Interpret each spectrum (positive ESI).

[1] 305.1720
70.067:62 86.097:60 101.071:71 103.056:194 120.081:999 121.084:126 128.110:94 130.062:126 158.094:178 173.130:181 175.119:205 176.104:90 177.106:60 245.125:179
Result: Mass differences fit C5H8O4 to 173.130. Low-mass fragments fit 120.081 C8H10N+, 101.071 C4H9N2O+, 86.097 C5H12N+. Commonly read as 120.081 (phenylalanine immonium), though other structures fit. Elutes at 156 s.

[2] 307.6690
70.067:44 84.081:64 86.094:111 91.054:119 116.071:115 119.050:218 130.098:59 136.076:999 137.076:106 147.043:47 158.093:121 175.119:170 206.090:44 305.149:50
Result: Low-mass fragments fit 84.081 C5H10N+. Elutes at 160 s.

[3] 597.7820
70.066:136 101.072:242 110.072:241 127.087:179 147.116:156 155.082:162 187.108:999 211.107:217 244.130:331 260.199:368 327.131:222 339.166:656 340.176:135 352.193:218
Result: Low-mass fragments fit 155.082 C7H11N2O2+, 127.087 C6H11N2O+, 101.072 C4H9N2O+, 70.066 C4H8N+. Elutes at 176 s.

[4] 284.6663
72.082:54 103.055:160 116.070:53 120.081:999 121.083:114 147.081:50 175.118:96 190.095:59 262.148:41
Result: Low-mass fragments fit 72.082 C4H10N+. Elutes at 189 s.

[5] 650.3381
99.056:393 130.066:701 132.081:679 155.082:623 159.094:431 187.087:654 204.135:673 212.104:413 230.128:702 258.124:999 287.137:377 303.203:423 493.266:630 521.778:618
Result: Low-mass fragments fit 155.082 C7H11N2O2+, 132.081 C9H10N+, 130.066 C9H8N+, 99.056 C4H7N2O+. Commonly read as 130.066 (indole methylene), though other structures fit. Elutes at 199 s.

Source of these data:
Source: Acinonyx jubatus
MS platform: maXis
Preparation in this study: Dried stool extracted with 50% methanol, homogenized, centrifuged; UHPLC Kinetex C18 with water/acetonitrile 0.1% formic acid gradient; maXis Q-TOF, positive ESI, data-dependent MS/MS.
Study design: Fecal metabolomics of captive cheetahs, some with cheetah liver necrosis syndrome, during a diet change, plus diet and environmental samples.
Material: feces
Time: day 4 of diet change
Health: healthy
Project: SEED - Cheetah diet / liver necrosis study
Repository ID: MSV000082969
